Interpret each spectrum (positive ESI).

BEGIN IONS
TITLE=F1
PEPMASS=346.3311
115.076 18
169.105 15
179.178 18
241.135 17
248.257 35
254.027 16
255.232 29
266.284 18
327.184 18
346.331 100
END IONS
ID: Ion formula probably C20H44NO3+. A better scan would help confirm this. RT = 6.0 min

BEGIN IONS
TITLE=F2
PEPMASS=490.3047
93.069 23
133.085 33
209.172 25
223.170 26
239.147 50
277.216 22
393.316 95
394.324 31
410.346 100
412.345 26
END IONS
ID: Composition C21H48NO9S+; not identified further. A better scan would help confirm this. RT = 6.0 min

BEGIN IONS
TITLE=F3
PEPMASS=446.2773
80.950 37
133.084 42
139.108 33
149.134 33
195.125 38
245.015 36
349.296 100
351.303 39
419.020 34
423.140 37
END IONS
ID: Ion formula probably C19H44NO8S+. A better scan would help confirm this. Much of the strong signal is not assigned to this ion. RT = 6.0 min

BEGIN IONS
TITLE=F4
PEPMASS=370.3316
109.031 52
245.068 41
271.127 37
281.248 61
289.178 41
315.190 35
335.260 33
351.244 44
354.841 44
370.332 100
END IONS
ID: Ion formula probably C22H44NO3+. Much of the strong signal is not assigned to this ion. RT = 6.1 min

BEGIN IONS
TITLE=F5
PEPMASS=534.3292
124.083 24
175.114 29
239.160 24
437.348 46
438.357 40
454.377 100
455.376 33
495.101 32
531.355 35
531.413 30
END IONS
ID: Ion formula probably C23H52NO10S+. A better scan would help confirm this. RT = 6.1 min

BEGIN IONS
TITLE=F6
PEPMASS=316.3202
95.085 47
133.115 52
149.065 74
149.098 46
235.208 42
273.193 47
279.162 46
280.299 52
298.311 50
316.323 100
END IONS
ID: Ion formula probably C19H42NO2+. A better scan would help confirm this. Much of the strong signal is not assigned to this ion. RT = 6.1 min

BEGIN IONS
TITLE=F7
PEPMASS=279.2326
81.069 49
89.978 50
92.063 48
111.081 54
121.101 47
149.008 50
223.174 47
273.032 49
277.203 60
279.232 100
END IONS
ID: Ion formula probably C18H31O2+. Much of the strong signal is not assigned to this ion. RT = 6.1 min

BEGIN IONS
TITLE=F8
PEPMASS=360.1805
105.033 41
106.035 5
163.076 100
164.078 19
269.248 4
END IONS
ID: Composition C20H26NO5+; not identified further. A better scan would help confirm this. RT = 6.1 min.
Assigned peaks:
105.033 = C7H5O+
163.076 = C10H11O2+

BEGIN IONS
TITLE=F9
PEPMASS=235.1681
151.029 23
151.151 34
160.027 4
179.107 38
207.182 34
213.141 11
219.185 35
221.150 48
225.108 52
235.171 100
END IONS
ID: Ion formula probably C15H23O2+. A better scan would help confirm this. Much of the strong signal is not assigned to this ion. RT = 6.1 min

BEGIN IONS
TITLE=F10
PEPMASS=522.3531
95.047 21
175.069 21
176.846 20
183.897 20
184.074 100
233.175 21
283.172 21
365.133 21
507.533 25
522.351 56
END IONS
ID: Composition C26H53NO7P+; not identified further. A better scan would help confirm this. RT = 6.1 min

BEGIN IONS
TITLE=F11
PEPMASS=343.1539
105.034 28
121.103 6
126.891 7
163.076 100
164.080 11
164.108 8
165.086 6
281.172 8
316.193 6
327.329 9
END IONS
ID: Tentatively Di(propylene glycol) dibenzoate, CC(COCC(C)OC(=O)c1ccccc1)OC(=O)c1ccccc1 (C20H22O5, [M+H]+). RT = 6.2 min.
Possible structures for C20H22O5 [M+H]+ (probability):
Di(propylene glycol) dibenzoate, CC(COCC(C)OC(=O)c1ccccc1)OC(=O)c1ccccc1 (63%)
2-(2-benzoyloxypropoxy)propyl benzoate, CC(COC(=O)c1ccccc1)OCC(C)OC(=O)c1ccccc1 (8%)
3-(3-benzoyloxypropoxy)propyl benzoate, O=C(OCCCOCCCOC(=O)c1ccccc1)c1ccccc1 (7%)
none of these (22%)
Assigned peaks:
105.034 = C7H5O+
163.076 = C10H11O2+

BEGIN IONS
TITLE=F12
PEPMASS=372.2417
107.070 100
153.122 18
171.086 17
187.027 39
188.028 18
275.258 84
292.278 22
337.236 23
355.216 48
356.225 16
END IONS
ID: Composition C16H38NO6S+; not identified further. A better scan would help confirm this. RT = 6.2 min

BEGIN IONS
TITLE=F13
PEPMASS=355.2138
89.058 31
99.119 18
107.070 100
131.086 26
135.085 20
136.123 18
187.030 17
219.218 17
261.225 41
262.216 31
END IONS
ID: Ion formula probably C16H35O6S+. A better scan would help confirm this. Much of the strong signal is not assigned to this ion. RT = 6.2 min

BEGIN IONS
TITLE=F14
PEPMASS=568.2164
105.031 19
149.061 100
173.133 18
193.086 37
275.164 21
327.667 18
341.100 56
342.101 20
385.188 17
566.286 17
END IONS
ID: Small ions: 173.133 C13H17+. RT = 6.2 min

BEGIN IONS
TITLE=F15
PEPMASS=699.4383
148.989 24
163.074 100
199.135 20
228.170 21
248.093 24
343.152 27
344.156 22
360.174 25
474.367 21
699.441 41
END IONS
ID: No annotation. RT = 6.2 min

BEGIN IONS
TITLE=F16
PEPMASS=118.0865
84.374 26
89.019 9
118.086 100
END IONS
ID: Composition C5H12NO2+; not identified further. A better scan would help confirm this. RT = 6.3 min

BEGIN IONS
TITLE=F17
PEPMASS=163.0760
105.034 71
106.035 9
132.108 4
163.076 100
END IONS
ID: Composition C10H11O2+; not identified further. A better scan would help confirm this. RT = 6.3 min.
Possible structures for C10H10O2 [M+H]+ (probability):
Benzoylacetone, CC(=O)CC(=O)c1ccccc1 (45%)
Allyl benzoate, C=CCOC(=O)c1ccccc1 (12%)
none of these (43%)
Assigned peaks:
105.034 = C7H5O+
163.076 = precursor

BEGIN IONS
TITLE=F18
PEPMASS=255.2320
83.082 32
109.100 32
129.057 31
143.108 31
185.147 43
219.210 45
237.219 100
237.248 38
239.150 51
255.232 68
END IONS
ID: C16H31O2+; most likely C16H30O2 as [M+H]+. No structure assigned. Much of the strong signal is not assigned to this ion. RT = 6.3 min

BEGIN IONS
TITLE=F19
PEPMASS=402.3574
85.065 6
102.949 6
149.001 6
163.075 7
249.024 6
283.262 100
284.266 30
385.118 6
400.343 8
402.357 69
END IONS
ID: Tentatively 2-hexadecanoyloxyethyl-bis(2-hydroxyethyl)-methylazanium, CCCCCCCCCCCCCCCC(=O)OCC[N+](C)(CCO)CCO or a related isomer (C23H48NO4, [M]+). A better scan would help confirm this. RT = 6.3 min.
Possible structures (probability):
2-hexadecanoyloxyethyl-bis(2-hydroxyethyl)-methylazanium, CCCCCCCCCCCCCCCC(=O)OCC[N+](C)(CCO)CCO as [M]+ (64%)
2-[2-[2-(methylamino)ethoxy]ethoxy]ethyl hexadecanoate, CCCCCCCCCCCCCCCC(=O)OCCOCCOCCNC as [M+H]+ (3%)
none of these (33%)
Assigned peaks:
85.065 = C5H9O+
283.262 = C18H35O2+
402.357 = precursor

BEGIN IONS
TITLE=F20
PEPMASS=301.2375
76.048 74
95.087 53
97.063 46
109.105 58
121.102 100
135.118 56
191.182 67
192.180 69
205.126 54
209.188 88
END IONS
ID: Ion formula probably C17H33O4+. Much of the strong signal is not assigned to this ion. RT = 6.3 min

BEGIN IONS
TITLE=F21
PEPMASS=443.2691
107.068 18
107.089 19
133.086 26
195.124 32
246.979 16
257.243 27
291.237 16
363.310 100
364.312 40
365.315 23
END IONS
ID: Ion formula probably C20H43O8S+. A better scan would help confirm this. Much of the strong signal is not assigned to this ion. RT = 6.3 min

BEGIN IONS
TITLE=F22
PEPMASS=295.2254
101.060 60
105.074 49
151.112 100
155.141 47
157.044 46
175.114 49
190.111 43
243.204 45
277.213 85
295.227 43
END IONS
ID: C18H31O3+; most likely C18H30O3 as [M+H]+. No structure assigned. Much of the strong signal is not assigned to this ion. RT = 6.4 min

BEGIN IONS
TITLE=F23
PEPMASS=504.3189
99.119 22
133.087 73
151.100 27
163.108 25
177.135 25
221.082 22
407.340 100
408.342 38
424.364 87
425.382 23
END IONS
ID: Ion formula probably C22H50NO9S+. A better scan would help confirm this. RT = 6.4 min

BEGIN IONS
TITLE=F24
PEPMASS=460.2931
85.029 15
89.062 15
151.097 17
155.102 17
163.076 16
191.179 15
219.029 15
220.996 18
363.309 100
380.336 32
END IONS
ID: Composition C20H46NO8S+; not identified further. A better scan would help confirm this. RT = 6.4 min

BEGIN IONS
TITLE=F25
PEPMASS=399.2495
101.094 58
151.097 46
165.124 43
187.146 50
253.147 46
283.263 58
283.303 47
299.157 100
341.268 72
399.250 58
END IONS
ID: Composition C18H40O7P+; not identified further. A better scan would help confirm this. Much of the strong signal is not assigned to this ion. RT = 6.4 min

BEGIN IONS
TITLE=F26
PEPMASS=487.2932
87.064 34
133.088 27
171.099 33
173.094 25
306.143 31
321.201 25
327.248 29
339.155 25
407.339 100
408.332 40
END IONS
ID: Ion formula probably C22H47O9S+. This ion alone may not settle the call. Much of the strong signal is not assigned to this ion. RT = 6.4 min

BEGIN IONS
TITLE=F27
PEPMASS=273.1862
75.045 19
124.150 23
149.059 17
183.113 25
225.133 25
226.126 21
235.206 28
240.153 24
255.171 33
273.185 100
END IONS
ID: Ion formula probably C18H25O2+. A better scan would help confirm this. Much of the strong signal is not assigned to this ion. RT = 6.5 min

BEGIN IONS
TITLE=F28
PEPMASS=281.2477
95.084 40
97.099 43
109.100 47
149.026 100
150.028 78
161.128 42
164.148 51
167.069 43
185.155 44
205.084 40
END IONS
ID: Ion formula probably C18H33O2+. Much of the strong signal is not assigned to this ion. RT = 6.5 min

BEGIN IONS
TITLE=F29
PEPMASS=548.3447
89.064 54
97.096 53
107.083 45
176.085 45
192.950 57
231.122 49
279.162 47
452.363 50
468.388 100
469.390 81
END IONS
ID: Ion formula probably C24H54NO10S+. A better scan would help confirm this. Much of the strong signal is not assigned to this ion. RT = 6.5 min

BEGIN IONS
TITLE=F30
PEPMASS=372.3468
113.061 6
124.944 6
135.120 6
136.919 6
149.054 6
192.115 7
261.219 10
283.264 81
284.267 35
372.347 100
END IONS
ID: Ion formula probably C22H46NO3+. RT = 6.5 min.
Assigned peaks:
283.264 = C18H35O2+
372.347 = precursor

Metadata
Species: Homo sapiens
Mass spectrometer: maXis
This injection: treatment: personal products resumed; method: C18 positive ESI, maXis Q-TOF; clinical group: healthy; material: skin swab, Face; time: week 9
Dataset: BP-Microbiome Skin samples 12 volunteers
